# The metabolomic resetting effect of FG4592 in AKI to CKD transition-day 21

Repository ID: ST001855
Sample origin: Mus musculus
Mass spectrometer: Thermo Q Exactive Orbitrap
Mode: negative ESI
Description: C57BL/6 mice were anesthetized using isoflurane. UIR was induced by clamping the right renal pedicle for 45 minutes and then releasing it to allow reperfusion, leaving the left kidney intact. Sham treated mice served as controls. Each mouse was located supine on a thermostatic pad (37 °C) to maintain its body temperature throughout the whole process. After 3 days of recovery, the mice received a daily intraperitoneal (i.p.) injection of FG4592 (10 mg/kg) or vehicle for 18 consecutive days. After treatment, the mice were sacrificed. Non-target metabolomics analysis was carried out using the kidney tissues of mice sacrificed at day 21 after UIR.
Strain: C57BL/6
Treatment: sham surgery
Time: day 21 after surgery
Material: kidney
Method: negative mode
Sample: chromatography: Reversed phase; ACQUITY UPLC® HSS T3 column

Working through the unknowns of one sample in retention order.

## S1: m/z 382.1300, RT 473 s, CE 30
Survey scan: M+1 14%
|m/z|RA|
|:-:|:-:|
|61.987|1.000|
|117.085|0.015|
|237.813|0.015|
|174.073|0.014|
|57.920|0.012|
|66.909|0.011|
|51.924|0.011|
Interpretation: Tentative formulas, best first: C21H20NO6- (67% of fragment height); C14H24NO11- (67% of fragment height).

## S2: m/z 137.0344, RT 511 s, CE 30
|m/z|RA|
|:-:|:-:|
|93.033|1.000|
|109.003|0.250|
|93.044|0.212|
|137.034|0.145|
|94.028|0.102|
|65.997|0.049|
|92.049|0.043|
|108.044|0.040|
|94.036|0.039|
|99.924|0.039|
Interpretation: Ion C6H5N2O2-, likely [M-H]- of C6H6N2O2; structure open. The spectrum may be mixed.

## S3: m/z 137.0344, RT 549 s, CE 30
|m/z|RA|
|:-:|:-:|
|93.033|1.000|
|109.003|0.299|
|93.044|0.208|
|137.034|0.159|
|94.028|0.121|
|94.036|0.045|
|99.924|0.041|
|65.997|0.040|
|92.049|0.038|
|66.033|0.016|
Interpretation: Tentative composition C6H5N2O2-. The spectrum may be mixed.

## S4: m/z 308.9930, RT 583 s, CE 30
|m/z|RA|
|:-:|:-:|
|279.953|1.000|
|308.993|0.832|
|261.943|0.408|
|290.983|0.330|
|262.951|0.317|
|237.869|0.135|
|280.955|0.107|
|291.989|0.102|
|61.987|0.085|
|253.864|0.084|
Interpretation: Reads as inorganic or metal-containing ion.

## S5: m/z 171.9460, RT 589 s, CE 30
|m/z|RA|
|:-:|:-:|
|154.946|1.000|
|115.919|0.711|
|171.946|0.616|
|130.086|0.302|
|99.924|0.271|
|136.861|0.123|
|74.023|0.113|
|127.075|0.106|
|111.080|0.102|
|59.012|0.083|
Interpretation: Not annotated. The spectrum may be mixed.

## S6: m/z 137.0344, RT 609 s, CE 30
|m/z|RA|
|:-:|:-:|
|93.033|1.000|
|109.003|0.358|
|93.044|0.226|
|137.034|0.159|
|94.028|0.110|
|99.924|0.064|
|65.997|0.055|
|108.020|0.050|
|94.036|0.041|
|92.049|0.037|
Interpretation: Ion C6H5N2O2-, likely [M-H]- of C6H6N2O2; structure open. The spectrum may be mixed.

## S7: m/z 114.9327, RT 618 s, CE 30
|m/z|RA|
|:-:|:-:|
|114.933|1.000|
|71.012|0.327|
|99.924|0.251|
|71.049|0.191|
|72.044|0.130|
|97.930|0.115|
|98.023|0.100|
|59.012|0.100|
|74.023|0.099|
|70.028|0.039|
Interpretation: Not annotated. The spectrum may be mixed.

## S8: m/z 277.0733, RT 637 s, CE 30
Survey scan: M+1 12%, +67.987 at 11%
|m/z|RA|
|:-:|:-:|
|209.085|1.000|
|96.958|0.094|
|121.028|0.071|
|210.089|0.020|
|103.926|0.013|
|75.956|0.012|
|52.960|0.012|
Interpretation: Tentative formulas, best first: C11H17O6S- (84% of fragment height).

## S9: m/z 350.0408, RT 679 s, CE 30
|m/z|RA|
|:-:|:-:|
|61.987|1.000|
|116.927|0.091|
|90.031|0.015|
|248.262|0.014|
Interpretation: Reads as inorganic or metal-containing ion.

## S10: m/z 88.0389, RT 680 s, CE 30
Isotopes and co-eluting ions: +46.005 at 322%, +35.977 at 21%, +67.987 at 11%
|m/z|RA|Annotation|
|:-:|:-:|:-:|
|88.039|1.000|precursor|
|59.012|0.121|C2H3O2- acetate or sugar cross-ring ion|
|71.012|0.066|C3H3O2- loss of NH3|
|58.005|0.009||
Interpretation: [M-H]- of C3H7NO2, probably Alanine, CC(N)C(=O)O. Likely class: Carboxylic acids and derivatives.
Chance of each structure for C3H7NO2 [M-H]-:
- Alanine, CC(N)C(=O)O: 81%
- beta-Alanine, NCCC(=O)O: 6%
- something else: 13%

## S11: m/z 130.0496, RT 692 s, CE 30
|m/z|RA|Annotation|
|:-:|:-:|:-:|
|88.039|1.000|C3H6NO2- loss of C2H2O|
|130.050|0.443|precursor|
|85.028|0.412|C4H5O2- loss of CH3NO|
|87.044|0.410|C4H7O2- loss of HNCO|
|73.028|0.278|C3H5O2- loss of C2H3NO|
|86.060|0.255|C4H8NO- loss of CO2|
|101.023|0.223|C4H5O3- loss of CH3N|
|112.039|0.148|C5H6NO2- loss of H2O|
|113.023|0.143|C5H5O3- loss of NH3|
|59.012|0.140|C2H3O2- loss of C3H5NO|
Interpretation: Ion C5H8NO3-, likely [M-H]- of C5H9NO3; structure open. The spectrum may be mixed.

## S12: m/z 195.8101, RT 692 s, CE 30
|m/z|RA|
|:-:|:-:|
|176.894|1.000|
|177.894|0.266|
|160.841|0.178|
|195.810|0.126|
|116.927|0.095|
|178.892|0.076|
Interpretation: Reads as inorganic or metal-containing ion. The spectrum may be mixed.

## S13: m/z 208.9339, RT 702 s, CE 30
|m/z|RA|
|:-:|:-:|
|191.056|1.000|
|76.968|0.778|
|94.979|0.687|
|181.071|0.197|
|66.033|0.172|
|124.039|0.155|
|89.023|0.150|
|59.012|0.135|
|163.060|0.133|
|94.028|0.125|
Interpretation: Unknown. The spectrum may be mixed.

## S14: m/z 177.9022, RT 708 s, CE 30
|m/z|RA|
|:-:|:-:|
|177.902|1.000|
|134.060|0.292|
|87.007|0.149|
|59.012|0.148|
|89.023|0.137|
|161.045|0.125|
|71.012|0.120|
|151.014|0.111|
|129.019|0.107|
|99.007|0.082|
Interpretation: Unassigned. The spectrum may be mixed.

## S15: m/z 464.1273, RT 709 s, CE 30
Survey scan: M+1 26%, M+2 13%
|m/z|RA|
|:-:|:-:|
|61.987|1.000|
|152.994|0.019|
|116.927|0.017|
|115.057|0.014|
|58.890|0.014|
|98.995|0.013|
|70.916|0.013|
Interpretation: Tentative formulas, best first: C24H22N3O5S- (79% of fragment height).

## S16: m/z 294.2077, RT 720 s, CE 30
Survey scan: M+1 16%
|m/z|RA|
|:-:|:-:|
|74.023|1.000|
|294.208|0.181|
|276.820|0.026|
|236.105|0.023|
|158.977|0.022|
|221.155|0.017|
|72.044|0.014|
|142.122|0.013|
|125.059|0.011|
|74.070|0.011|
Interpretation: Tentative formulas, best first: C17H28NO3- (69% of fragment height). If right, neutral C17H29NO3, [M-H]-. Low-mass fragments fit 74.023 C2H4NO2-. Often a marker: 74.023 (glycinate); isomers are possible.

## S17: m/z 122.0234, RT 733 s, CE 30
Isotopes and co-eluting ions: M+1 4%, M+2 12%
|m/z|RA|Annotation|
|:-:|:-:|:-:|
|122.023|1.000|precursor|
|94.028|0.427|C5H4NO- loss of CO|
|95.012|0.113|C5H3O2- loss of HCN|
|65.997|0.083|C3NO- loss of C3H4O|
|61.987|0.029||
|94.979|0.019||
|66.033|0.018|C4H4N- loss of C2O2|
|67.029|0.011||
|79.029|0.011||
|80.878|0.007||
Interpretation: Ion C6H4NO2-, likely [M-H]- of C6H5NO2; structure open.

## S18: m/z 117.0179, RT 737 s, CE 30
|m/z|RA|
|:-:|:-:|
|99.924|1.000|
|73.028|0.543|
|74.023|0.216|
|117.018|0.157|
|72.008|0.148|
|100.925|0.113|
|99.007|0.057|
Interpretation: Tentatively Succinic acid, O=C(O)CCC(=O)O (C4H6O4, [M-H]-). The spectrum may be mixed.

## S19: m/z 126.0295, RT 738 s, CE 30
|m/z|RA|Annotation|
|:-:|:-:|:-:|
|126.030|1.000|precursor|
|98.023|0.608||
|53.002|0.411|C3HO- loss of CH3N3O|
|55.028|0.181|C2H3N2- loss of C2HNO2|
|65.997|0.092|C3NO- loss of CH4N2O|
|72.008|0.079|C2H2NO2- loss of C2H2N2|
|85.003|0.068|C2HN2O2- loss of C2H3N|
|55.017|0.065||
|81.033|0.053||
|83.049|0.046||
Interpretation: Ion C4H4N3O2-, likely [M-H]- of C4H5N3O2; structure open. The spectrum may be mixed.
Chance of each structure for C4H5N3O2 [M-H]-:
- 6-Azathymine, Cc1n[nH]c(=O)[nH]c1=O: 21%
- something else: 79%

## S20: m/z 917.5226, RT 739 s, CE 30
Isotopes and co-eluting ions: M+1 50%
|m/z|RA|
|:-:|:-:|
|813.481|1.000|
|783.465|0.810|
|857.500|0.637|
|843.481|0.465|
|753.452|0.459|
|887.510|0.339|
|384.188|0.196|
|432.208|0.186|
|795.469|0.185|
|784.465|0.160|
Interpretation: Losses from the precursor: CH2O to 887.510, C2H4O2 to 857.500.

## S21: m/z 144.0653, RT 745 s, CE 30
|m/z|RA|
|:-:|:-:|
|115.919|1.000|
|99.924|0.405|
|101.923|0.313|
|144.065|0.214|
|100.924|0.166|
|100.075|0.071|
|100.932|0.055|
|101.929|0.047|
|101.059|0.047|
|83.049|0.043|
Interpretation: Ion C6H10NO3-, likely [M-H]- of C6H11NO3; structure open. Some main peaks are unassigned, so the spectrum may be mixed. The spectrum may be mixed.

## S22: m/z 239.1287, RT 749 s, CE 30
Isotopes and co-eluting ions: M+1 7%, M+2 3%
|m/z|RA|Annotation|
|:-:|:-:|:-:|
|195.138|1.000|C12H19O2- loss of CO2|
|154.062|0.294||
|194.905|0.148||
|116.927|0.111||
|167.143|0.083|C11H19O- loss of C2O3|
|196.141|0.077||
|101.059|0.030||
|114.935|0.027||
|195.906|0.024||
|142.923|0.020||
Interpretation: Ion C13H19O4-, likely [M-H]- of C13H20O4; structure open. This scan alone may not settle the call.
Chance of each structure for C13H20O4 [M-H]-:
- CC(C)CC(=O)C1=C(O)C(CC(C)C)OC1=O: 6%
- CC(C)(C)C(=O)C1(O)OC(=O)C=C1C(C)(C)C (in silico): 6%
- something else: 88%

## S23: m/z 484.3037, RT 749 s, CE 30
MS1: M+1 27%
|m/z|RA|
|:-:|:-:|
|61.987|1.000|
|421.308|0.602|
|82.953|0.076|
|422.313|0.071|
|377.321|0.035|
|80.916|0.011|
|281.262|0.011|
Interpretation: Tentative formulas, best first: C29H42NO5- (82% of fragment height).

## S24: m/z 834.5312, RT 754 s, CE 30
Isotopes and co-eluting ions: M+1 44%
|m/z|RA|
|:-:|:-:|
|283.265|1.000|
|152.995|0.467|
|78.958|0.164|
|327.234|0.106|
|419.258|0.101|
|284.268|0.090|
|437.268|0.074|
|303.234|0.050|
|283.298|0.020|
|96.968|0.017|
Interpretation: The ion is C46H77NO10P-.

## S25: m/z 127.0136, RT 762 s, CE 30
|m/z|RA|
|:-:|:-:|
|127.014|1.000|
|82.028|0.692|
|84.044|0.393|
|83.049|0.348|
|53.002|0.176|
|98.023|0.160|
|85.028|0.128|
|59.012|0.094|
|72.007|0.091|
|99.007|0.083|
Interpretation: Low-mass fragments fit 72.007 C2H2NO2-, 59.012 C2H3O2-. The spectrum may be mixed.

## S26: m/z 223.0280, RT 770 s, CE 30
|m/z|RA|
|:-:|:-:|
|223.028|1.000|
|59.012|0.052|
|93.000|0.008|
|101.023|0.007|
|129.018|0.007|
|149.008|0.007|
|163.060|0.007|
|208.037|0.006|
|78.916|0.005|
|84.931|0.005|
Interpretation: Tentative formulas, best first: C7H11O6S- (75% of fragment height); C8H7N4O2S- (75% of fragment height). If right, neutral C7H12O6S, [M-H]-. Under C7H11O6S-: main product ions: 163.060 C6H11O5-, 149.008 C4H5O6-, 129.018 C5H5O4-, 101.023 C4H5O3-, 93.000 C2H5O2S-, 59.012 C2H3O2-.

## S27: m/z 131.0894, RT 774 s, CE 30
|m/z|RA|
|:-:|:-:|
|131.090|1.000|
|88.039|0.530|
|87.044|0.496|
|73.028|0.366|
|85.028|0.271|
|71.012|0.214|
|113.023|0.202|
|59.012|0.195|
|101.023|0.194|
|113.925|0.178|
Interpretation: Unknown. The spectrum may be mixed.

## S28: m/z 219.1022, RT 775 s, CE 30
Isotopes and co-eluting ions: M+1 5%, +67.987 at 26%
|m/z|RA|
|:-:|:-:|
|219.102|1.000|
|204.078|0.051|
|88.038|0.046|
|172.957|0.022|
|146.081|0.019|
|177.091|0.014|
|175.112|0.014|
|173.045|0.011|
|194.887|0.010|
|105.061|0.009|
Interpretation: Losses from the precursor: C2H2O to 177.091, CO2 to 175.112.

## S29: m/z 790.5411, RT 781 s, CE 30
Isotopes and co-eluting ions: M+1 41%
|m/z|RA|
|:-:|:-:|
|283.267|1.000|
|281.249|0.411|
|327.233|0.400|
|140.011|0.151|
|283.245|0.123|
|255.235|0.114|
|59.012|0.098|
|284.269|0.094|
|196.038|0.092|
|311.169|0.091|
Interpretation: The ion is C45H77NO8P-.

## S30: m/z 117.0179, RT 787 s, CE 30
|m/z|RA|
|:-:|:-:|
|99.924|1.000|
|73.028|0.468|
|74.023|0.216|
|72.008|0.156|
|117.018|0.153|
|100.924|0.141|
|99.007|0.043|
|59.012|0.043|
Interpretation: Tentatively Succinic acid, O=C(O)CCC(=O)O (C4H6O4, [M-H]-). The spectrum may be mixed.
